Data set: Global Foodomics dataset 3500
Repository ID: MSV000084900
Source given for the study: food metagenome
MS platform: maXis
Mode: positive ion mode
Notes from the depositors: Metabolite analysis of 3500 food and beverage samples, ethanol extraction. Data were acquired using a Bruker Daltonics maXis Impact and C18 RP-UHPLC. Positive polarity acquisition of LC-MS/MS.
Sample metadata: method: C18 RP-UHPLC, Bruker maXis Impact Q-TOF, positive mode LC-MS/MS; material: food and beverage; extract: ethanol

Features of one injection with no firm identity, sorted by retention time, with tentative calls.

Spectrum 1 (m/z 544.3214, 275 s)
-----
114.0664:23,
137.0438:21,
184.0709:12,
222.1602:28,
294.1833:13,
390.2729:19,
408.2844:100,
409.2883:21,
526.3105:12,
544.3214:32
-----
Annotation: Precursor loses H2O to 526.3105. Low-mass fragments fit 114.0664 C4H8N3O+.

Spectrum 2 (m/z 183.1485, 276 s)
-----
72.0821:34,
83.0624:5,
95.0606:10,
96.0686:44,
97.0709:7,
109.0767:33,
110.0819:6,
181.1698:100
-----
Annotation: Low-mass fragments fit 109.0767 C6H9N2+, 95.0606 C5H7N2+.

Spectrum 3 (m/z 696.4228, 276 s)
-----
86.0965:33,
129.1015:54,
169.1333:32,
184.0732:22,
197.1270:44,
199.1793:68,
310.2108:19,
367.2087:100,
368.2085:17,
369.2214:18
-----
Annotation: Low-mass fragments fit 86.0965 C5H12N+.

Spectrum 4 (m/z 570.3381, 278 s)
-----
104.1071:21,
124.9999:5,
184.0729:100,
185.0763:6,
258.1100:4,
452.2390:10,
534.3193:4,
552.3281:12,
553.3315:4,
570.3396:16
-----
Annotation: A weak lead: LPC 18:1;O3, C26H52NO10P, [M+H]+.
Peak assignments: 104.1071 C5H14NO+; 124.9999 C2H6O4P+; 184.0729 C5H15NO4P+; 534.3193 C26H49NO8P+; 552.3281 C26H51NO9P+; 570.3396 C26H53NO10P+ precursor

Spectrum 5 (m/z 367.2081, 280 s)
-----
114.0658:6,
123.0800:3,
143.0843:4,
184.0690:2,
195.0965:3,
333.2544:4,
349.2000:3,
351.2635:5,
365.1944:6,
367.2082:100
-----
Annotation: Low-mass fragments fit 114.0658 C4H8N3O+.

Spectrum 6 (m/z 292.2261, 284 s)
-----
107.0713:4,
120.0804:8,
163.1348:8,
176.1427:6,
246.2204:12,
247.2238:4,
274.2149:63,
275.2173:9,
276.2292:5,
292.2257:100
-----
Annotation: Precursor loses H2O to 274.2149, CH2O2 to 246.2204. Low-mass fragments fit 120.0804 C8H10N+.

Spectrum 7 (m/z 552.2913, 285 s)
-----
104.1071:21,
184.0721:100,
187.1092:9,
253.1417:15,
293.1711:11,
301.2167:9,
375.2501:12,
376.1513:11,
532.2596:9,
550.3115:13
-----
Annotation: Low-mass fragments fit 104.1071 C5H14NO+. Often a marker: 104.1071 (choline); isomers are possible.

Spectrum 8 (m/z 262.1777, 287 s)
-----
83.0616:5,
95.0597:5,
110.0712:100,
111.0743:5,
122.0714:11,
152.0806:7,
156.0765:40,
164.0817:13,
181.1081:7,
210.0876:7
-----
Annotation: Low-mass fragments fit 83.0616 C4H7N2+.

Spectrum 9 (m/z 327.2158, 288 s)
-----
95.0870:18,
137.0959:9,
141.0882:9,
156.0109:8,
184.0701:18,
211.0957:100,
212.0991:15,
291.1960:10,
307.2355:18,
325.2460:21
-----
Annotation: Precursor loses 2 H2O to 291.1960.

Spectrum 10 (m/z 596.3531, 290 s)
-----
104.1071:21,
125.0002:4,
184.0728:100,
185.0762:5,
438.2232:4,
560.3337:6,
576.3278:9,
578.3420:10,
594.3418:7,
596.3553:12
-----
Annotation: Probably PC 20:1;O2, C28H54NO10P, as [M+H]+.
Peak assignments: 104.1071 C5H14NO+; 184.0728 C5H15NO4P+; 560.3337 C28H51NO8P+; 596.3553 C28H55NO10P+ precursor

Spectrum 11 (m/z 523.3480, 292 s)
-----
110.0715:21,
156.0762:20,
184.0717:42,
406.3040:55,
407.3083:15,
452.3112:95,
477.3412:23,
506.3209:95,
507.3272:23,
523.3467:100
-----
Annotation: Precursor loses NH3 to 506.3209.

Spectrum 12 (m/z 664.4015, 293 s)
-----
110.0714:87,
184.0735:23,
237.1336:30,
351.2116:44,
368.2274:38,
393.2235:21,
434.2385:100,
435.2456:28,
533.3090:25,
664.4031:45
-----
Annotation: Low-mass fragments fit 110.0714 C5H8N3+. Often a marker: 110.0714 (histidine immonium); isomers are possible.

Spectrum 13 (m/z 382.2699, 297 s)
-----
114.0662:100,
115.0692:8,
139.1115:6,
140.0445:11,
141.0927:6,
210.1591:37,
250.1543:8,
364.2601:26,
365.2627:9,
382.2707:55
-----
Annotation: Precursor loses H2O to 364.2601. Low-mass fragments fit 114.0662 C4H8N3O+.

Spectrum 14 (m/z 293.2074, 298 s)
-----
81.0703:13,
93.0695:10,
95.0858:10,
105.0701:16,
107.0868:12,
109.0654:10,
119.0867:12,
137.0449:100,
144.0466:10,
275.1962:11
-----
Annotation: Precursor loses H2O to 275.1962. Low-mass fragments fit 119.0867 C9H11+, 107.0868 C8H11+, 95.0858 C7H11+, 93.0695 C7H9+, 81.0703 C6H9+.

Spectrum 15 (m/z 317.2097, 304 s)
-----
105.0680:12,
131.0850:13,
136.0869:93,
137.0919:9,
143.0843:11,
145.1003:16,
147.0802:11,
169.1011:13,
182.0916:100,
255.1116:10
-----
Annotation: Low-mass fragments fit 169.1011 C13H13+, 136.0869 C7H10N3+. Tentative formulas, best first: C18H30NaO3+ 0.16.

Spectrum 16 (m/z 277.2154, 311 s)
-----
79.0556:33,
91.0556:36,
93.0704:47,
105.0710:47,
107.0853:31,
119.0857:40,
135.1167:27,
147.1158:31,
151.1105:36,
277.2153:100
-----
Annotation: Composition C18H29O2+; not identified further. May be an in-source fragment.

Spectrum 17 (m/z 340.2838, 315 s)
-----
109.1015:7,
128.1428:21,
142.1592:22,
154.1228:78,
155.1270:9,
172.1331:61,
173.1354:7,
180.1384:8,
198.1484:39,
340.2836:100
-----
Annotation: Tentative formulas, best first: C20H38NO3+ 0.63. If right, neutral C20H37NO3, [M+H]+. Assuming C20H38NO3+: peaks explained: 198.1484 C11H20NO2+, 180.1384 C11H18NO+, 172.1331 C9H18NO2+, 154.1228 C9H16NO+, 142.1592 C9H20N+, 128.1428 C8H18N+, 109.1015 C8H13+.

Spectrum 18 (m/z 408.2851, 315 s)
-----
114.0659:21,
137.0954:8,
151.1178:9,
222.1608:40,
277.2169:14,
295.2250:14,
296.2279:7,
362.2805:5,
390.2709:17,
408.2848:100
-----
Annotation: Precursor loses CH2O2 to 362.2805. Low-mass fragments fit 114.0659 C4H8N3O+.

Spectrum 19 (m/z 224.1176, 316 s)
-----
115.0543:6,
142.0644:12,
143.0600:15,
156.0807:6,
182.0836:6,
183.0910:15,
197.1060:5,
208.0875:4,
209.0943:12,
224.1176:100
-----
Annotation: Ion formula probably C14H14N3+. The call may need more than this one scan.
Peak assignments: 115.0543 C9H7+; 143.0600 C9H7N2+; 156.0807 C11H10N+; 182.0836 C12H10N2+•; 208.0875 C13H10N3+; 209.0943 C13H11N3+•; 224.1176 C14H14N3+ precursor

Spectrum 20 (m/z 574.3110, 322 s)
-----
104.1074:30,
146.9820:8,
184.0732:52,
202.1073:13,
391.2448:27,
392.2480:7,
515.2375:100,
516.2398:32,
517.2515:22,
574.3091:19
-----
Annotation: A weak lead: PC 18:1;O, C26H50NO9P, [M+Na]+.
Peak assignments: 104.1074 C5H14NO+; 146.9820 C2H5NaO4P+; 202.1073 C9H16NO4+; 391.2448 C21H36NaO5+; 515.2375 C23H41NaO9P+; 574.3091 C26H50NNaO9P+ precursor

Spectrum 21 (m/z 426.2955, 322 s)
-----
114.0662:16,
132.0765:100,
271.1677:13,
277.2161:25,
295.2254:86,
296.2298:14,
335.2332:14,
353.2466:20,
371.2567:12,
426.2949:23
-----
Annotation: Precursor loses C3H9NO2 to 335.2332. Tentative formulas, best first: C22H40N3O5+ 0.54. If right, neutral C22H39N3O5, [M+H]+. Assuming C22H40N3O5+: fragments: 371.2567 C19H35N2O5+, 335.2332 C19H31N2O3+, 295.2254 C13H31N2O5+, 277.2161 C18H29O2+, 271.1677 C13H23N2O4+, 132.0765 C4H10N3O2+, 114.0662 C4H8N3O+.

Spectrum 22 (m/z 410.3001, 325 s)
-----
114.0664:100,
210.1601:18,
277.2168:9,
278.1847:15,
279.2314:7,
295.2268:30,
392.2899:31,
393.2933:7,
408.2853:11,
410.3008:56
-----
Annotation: C22H40N3O4+; most likely C22H39N3O4 as [M+H]+. No structure assigned.
Peak assignments: 114.0664 C4H8N3O+; 210.1601 C11H20N3O+; 277.2168 C18H29O2+; 295.2268 C18H31O3+; 392.2899 C22H38N3O3+; 410.3008 C22H40N3O4+ precursor

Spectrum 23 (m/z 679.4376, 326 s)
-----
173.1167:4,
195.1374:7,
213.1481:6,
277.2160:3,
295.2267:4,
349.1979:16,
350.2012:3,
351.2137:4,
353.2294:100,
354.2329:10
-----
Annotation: Ion formula probably C36H64NaO10+.
Peak assignments: 195.1374 C12H19O2+

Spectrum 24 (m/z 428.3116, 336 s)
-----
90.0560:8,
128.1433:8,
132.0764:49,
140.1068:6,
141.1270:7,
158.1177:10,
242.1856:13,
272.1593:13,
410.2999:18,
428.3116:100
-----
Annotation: Low-mass fragments fit 128.1433 C8H18N+, 90.0560 C3H8NO2+.

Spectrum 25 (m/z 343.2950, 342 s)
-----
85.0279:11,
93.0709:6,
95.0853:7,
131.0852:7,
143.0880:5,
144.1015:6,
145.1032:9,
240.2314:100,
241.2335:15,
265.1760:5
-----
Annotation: Ion formula probably C19H39N2O3+. Class: Carboxylic acids and derivatives.
Peak assignments: 85.0279 C4H5O2+; 93.0709 C7H9+; 95.0853 C7H11+; 131.0852 C10H11+; 144.1015 C7H14NO2+; 240.2314 C15H30NO+

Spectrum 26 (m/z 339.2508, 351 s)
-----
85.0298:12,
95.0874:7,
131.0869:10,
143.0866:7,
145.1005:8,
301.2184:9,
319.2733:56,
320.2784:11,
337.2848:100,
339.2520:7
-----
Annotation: Low-mass fragments fit 131.0869 C10H11+.

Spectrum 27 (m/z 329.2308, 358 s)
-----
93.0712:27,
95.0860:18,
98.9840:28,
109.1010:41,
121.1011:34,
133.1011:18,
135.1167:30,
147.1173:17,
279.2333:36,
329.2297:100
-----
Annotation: Low-mass fragments fit 147.1173 C11H15+, 135.1167 C10H15+, 133.1011 C10H13+, 121.1011 C9H13+, 109.1010 C8H13+, 95.0860 C7H11+. Tentative formulas, best first: C18H33O5+ 0.10. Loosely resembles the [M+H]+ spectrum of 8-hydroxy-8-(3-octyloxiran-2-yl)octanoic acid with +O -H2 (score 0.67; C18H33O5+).

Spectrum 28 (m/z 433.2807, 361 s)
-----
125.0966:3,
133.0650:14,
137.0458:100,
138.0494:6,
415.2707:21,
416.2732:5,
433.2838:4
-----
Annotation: Ion formula probably C23H37N4O4+.
Peak assignments: 133.0650 C9H9O+; 137.0458 C5H5N4O+; 415.2707 C23H35N4O3+; 433.2838 C23H37N4O4+ precursor

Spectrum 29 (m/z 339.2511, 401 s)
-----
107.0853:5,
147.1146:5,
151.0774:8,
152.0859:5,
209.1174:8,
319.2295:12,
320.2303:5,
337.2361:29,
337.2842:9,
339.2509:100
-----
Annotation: Ion formula probably C18H36NaO4+.

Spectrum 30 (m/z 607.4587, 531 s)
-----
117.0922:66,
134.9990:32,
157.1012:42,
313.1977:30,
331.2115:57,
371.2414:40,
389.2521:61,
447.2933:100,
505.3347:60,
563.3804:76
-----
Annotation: Low-mass fragments fit 157.1012 C12H13+, 117.0922 C6H13O2+.

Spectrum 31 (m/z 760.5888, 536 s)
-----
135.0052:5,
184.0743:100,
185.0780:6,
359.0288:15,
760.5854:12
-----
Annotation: C42H83NO8P+; most likely C42H82NO8P as [M+H]+. No structure assigned. Class: Glycerophospholipids.
Peak assignments: 184.0743 C5H15NO4P+; 760.5854 C42H83NO8P+ precursor

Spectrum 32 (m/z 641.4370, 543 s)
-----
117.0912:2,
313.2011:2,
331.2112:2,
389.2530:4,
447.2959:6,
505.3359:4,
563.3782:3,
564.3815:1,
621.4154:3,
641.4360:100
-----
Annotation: Tentative formulas, best first: C34H61N2O9+ 0.14.
